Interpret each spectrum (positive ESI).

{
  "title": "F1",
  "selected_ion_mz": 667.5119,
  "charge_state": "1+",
  "peak_list": {"69.0705": 24, "96.0812": [92, "C6H10N+"], "113.1076": [47, "C6H13N2+"], "114.0916": [999, "C6H12NO+"], "131.1181": [43, "C6H15N2O+"], "197.1649": 23, "209.1648": [126, "C12H21N2O+"], "226.1913": [61, "C12H24N3O+"], "227.1753": [252, "C12H23N2O2+"], "228.1593": [217, "C12H22NO3+"], "244.2018": [66, "C12H26N3O2+"], "322.2486": 65, "339.2749": 52, "340.2591": [124, "C16H32N6O2+•"], "341.2432": [140, "C16H31N5O3+•"], "357.2855": 74, "452.3595": [49, "C24H46N5O3+"], "453.3435": [73, "C24H45N4O4+"], "454.3268": 55, "470.3699": [60, "C24H48N5O4+"], "565.4443": 39, "566.4271": 49, "567.4124": 27, "583.4528": 30, "667.5114": [142, "C35H67N6O6+ (precursor)"]}
}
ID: Best ion formula, uncertain: C35H67N6O6+. Elutes at 5.2 min.
Possible structures for C35H66N6O6 [M+H]+ (probability): CCCCC(=O)NCCCCCC(=O)NCCCCCC(=O)NCCCCCC(=O)NCCCCCC(=O)NCCCCCC(N)=O (in silico) (0.12); other (0.88)

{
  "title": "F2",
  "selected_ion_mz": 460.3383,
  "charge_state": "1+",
  "peak_list": {"57.0704": 28, "69.0705": [84, "C5H9+"], "74.0970": [387, "C4H12N+"], "96.0812": [999, "C6H10N+"], "97.0290": 37, "97.0651": 23, "114.0916": [564, "C6H12NO+"], "129.0912": [109, "C7H13O2+"], "146.1176": [230, "C7H16NO2+"], "192.1016": 26, "196.1332": 32, "209.1294": [69, "C11H17N2O2+"], "210.1125": [933, "C11H16NO3+"], "210.1481": 21, "228.1591": 33, "242.1753": [194, "C13H24NO3+"], "323.1967": 100, "355.2227": 855, "387.2476": 28}
}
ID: C23H46N3O6+; most likely C23H42N2O6 as [M+NH4]+. No structure assigned. Elutes at 5.3 min.

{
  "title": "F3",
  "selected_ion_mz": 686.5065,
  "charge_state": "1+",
  "peak_list": {"69.0705": 21, "96.0812": [111, "C6H10N+"], "111.0444": 22, "113.1077": 28, "114.0916": [999, "C6H12NO+"], "115.0757": 32, "132.1019": [40, "C6H14NO2+"], "209.1648": [125, "C12H21N2O+"], "210.1492": 31, "223.1436": 28, "227.1753": [102, "C12H23N2O2+"], "228.1594": [504, "C12H22NO3+"], "245.1860": [89, "C12H25N2O3+"], "322.2485": 71, "323.2336": 21, "340.2595": [81, "C18H34N3O3+"], "341.2432": [355, "C16H31N5O3+•"], "358.2697": 79, "453.3434": 65, "454.3271": 242, "471.3541": 32, "482.3216": 27, "581.3908": 45, "595.4056": 56, "613.4169": [247, "C31H57N4O8+ (C4H11N lost)"]}
}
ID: Best ion formula, uncertain: C35H68N5O8+. This scan alone may not settle the call. Elutes at 5.3 min.

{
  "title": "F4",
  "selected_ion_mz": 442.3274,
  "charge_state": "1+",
  "peak_list": {"69.0705": 27, "96.0812": [51, "C6H10N+"], "113.1076": 35, "114.0915": [999, "C6H12NO+"], "115.0755": 24, "132.1019": [45, "C6H14NO2+"], "197.1648": 26, "209.1648": [45, "C12H21N2O+"], "227.1752": [86, "C12H23N2O2+"], "228.1592": [270, "C12H22NO3+"], "245.1858": [83, "C12H25N2O3+"], "340.2591": 44, "341.2430": 143, "358.2696": 53, "424.3164": 20, "442.3272": [40, "C23H44N3O5+ (precursor)"]}
}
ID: C23H44N3O5+; most likely C23H43N3O5 as [M+H]+. No structure assigned. Elutes at 5.3 min.

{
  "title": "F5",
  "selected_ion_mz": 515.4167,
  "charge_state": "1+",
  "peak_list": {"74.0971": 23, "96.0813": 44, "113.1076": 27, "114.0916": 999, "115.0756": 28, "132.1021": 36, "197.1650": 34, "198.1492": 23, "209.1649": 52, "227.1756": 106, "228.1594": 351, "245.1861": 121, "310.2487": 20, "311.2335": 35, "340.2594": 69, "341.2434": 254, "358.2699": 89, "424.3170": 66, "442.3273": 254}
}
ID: Fragments with one fitting formula: 114.0916 C6H12NO+. Ranked ion formulas (unconfirmed): C27H55N4O5+ (score 0.14, explains 80%). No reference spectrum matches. Elutes at 5.3 min.

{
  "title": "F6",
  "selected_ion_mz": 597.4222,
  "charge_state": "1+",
  "peak_list": {"67.0548": [85, "C5H7+"], "69.0705": [54, "C5H9+"], "74.0969": 30, "95.0495": [240, "C6H7O+"], "96.0812": [461, "C6H10N+"], "97.0651": 24, "113.1073": [41, "C6H13N2+"], "114.0916": [999, "C6H12NO+"], "115.0756": 24, "127.0755": [45, "C7H11O2+"], "132.1017": [67, "C6H14NO2+"], "149.0597": [49, "C9H9O2+"], "152.1073": 20, "180.1385": 25, "190.1224": [63, "C12H16NO+"], "191.1062": [46, "C12H15O2+"], "194.1176": 25, "207.1495": [97, "C12H19N2O+"], "208.1331": [619, "C12H18NO2+"], "209.1648": [125, "C12H21N2O+"], "227.1753": [151, "C12H23N2O2+"], "228.1594": [654, "C12H22NO3+"], "245.1858": [142, "C12H25N2O3+"], "320.2332": [65, "C18H30N3O2+"], "321.2169": 57, "322.2498": [48, "C18H32N3O2+"], "340.2599": [119, "C18H34N3O3+"], "341.2431": 317, "358.2697": 108, "433.3153": 42, "434.2986": 49, "454.3260": 22, "471.3545": 24, "547.3870": [73, "C30H51N4O5+ (CH6O2 lost)"], "565.3952": 199}
}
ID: Best ion formula, uncertain: C31H57N4O7+. Elutes at 5.3 min.

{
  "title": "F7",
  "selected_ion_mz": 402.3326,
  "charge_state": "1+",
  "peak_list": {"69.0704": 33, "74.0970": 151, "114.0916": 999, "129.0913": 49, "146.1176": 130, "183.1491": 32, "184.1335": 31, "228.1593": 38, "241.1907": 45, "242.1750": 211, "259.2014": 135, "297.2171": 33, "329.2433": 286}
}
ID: Fragments with one fitting formula: 146.1176 C7H16NO2+, 114.0916 C6H12NO+, 74.0970 C4H12N+. Formula: undetermined. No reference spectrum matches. Elutes at 5.3 min.

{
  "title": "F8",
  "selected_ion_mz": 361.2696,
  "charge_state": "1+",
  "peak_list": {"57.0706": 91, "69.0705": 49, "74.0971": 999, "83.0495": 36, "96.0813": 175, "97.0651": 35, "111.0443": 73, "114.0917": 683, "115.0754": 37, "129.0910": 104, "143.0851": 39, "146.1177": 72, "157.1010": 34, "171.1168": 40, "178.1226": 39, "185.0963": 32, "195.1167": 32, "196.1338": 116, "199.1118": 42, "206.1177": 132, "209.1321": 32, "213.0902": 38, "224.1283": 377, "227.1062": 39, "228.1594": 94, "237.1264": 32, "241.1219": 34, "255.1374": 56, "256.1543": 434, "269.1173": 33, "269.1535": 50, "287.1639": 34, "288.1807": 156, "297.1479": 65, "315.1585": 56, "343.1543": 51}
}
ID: Fragments with one fitting formula: 146.1177 C7H16NO2+, 129.0910 C7H13O2+, 114.0917 C6H12NO+, 111.0443 C6H7O2+, 96.0813 C6H10N+, 74.0971 C4H12N+. Ranked ion formulas (unconfirmed): C18H37N2O5+ (score 0.47, explains 57%). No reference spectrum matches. Elutes at 5.4 min.

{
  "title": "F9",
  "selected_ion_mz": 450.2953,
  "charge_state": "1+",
  "peak_list": {"50.0314": 34, "69.0705": [184, "C5H9+"], "74.0970": [54, "C4H12N+"], "81.0703": 16, "87.0443": 25, "89.0602": 194, "96.0449": [108, "C5H6NO+"], "96.0809": [37, "C6H10N+"], "97.0650": 28, "99.0806": 19, "114.0916": [219, "C6H12NO+"], "129.0909": [59, "C7H13O2+"], "133.0858": 52, "146.1173": [40, "C7H16NO2+"], "164.1071": [76, "C10H14NO+"], "191.1183": [120, "C11H15N2O+"], "192.0818": 23, "192.1020": [745, "C11H14NO2+"], "228.1590": 64, "242.1751": [168, "C13H24NO3+"], "259.2027": [32, "C13H27N2O3+"], "304.2027": 37, "355.2588": 32, "418.2718": 17, "450.2940": [999, "C22H41N3NaO5+ (precursor)"]}
}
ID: C22H41N3NaO5+; most likely C22H41N3O5 as [M+Na]+. No structure assigned. Another ion of the same compound would help confirm this. Elutes at 5.4 min.

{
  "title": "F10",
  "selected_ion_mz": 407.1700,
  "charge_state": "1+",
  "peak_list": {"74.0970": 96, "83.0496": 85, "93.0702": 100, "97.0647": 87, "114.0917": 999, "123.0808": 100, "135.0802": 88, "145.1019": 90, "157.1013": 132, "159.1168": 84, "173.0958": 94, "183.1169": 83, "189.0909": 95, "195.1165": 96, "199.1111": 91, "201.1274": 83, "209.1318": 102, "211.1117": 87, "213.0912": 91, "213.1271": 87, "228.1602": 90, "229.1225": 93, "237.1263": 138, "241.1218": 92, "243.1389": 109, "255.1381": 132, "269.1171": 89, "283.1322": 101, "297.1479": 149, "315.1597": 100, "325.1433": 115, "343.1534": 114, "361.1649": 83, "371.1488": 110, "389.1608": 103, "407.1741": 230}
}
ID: C21H27O8+; most likely C21H26O8 as [M+H]+. No structure assigned. Elutes at 5.4 min.

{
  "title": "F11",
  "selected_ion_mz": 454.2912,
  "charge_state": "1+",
  "peak_list": {"69.0705": [61, "C5H9+"], "74.0971": 39, "96.0812": 33, "97.0652": 26, "100.0397": [49, "C4H6NO2+"], "113.1077": 29, "114.0916": [999, "C6H12NO+"], "129.0912": [56, "C7H13O2+"], "146.1176": [119, "C7H16NO2+"], "168.1020": 26, "227.1754": 26, "228.1595": 37, "241.1911": [54, "C13H25N2O2+"], "242.1750": [157, "C13H24NO3+"], "259.2015": [94, "C13H27N2O3+"], "454.2856": 43}
}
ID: C23H40N3O6+; most likely C23H39N3O6 as [M+H]+. No structure assigned. Elutes at 5.4 min.
Possible structures for C23H39N3O6 [M+H]+ (probability): COC(=O)CCCCCNC(=O)CCCCCNC(=O)CCCCCN1C(=O)CCC1=O (in silico) (0.11); other (0.89)

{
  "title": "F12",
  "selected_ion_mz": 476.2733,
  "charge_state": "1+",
  "peak_list": {"52.9181": 43, "52.9208": 17, "74.0970": [274, "C4H12N+"], "77.9936": 20, "89.0601": 33, "95.0495": [22, "C6H7O+"], "96.0812": [20, "C6H10N+"], "98.0967": [20, "C6H12N+"], "114.0919": [186, "C6H12NO+"], "131.8890": 18, "218.1247": 90, "221.1617": 18, "228.1581": [28, "C10H23NNaO3+"], "476.2732": [999, "C23H39N3NaO6+ (precursor)"]}
}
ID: Best ion formula, uncertain: C23H39N3NaO6+. Another ion of the same compound would help confirm this. Elutes at 5.4 min.

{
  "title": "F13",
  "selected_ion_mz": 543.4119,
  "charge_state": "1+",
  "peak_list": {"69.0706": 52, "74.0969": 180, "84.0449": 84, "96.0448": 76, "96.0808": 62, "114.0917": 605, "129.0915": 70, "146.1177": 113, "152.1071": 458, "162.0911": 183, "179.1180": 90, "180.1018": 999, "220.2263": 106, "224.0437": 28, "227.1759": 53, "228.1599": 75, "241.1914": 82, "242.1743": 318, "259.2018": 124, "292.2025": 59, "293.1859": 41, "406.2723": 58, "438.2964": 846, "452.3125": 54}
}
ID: Fragments with one fitting formula: 152.1071 C9H14NO+, 146.1177 C7H16NO2+, 129.0915 C7H13O2+, 114.0917 C6H12NO+, 96.0808 C6H10N+, 96.0448 C5H6NO+, 84.0449 C4H6NO+, 74.0969 C4H12N+. Ranked ion formulas (unconfirmed): C28H55N4O6+ (score 0.09, explains 75%). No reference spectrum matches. Elutes at 5.5 min.

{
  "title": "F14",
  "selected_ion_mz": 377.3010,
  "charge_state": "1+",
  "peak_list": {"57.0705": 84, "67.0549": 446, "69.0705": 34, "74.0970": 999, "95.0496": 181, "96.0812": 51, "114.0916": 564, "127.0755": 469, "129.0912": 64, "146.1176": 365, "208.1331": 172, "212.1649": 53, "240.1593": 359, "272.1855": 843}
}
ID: Fragments with one fitting formula: 146.1176 C7H16NO2+, 129.0912 C7H13O2+, 127.0755 C7H11O2+, 114.0916 C6H12NO+, 96.0812 C6H10N+, 95.0496 C6H7O+, 74.0970 C4H12N+, 67.0549 C5H7+. Formula: undetermined. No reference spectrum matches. Elutes at 5.5 min.

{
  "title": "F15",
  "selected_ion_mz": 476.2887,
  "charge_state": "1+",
  "peak_list": {"69.0705": 22, "96.0813": [43, "C6H10N+"], "113.1077": 24, "114.0916": [999, "C6H12NO+"], "132.1021": 35, "209.1650": 32, "227.1754": [64, "C12H23N2O2+"], "228.1594": [234, "C12H22NO3+"], "231.1259": 23, "245.1859": [67, "C12H25N2O3+"], "340.2592": 29, "341.2433": 115, "476.2887": [32, "C23H43ClN3O5+ (precursor)"]}
}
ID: Best ion formula, uncertain: C23H43ClN3O5+. Elutes at 5.5 min.
Possible structures for C23H42ClN3O5 [M+H]+ (probability): O=C(O)CCCCCNC(=O)CCCCCNC(=O)CCCCCNC(=O)CCCCCl (in silico) (0.15); other (0.85)

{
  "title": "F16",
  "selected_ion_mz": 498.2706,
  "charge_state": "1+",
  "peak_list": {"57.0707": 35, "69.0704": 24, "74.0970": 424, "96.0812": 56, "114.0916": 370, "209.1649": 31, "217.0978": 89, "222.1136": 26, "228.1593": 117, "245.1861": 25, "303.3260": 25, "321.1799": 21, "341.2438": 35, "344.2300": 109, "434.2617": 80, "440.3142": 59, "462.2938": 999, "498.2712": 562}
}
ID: Fragments with one fitting formula: 114.0916 C6H12NO+, 96.0812 C6H10N+, 74.0970 C4H12N+. Formula: undetermined. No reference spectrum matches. Elutes at 5.5 min.

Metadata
Source given for the study: environmental samples
Instrument: Q Exactive HF
Preparation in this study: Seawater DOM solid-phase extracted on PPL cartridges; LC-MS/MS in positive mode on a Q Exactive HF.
Run details: material: seawater dissolved organic matter; method: LC-MS/MS positive mode, Q Exactive HF; setting: incubation experiment E1; extract: PPL solid-phase extraction
Title: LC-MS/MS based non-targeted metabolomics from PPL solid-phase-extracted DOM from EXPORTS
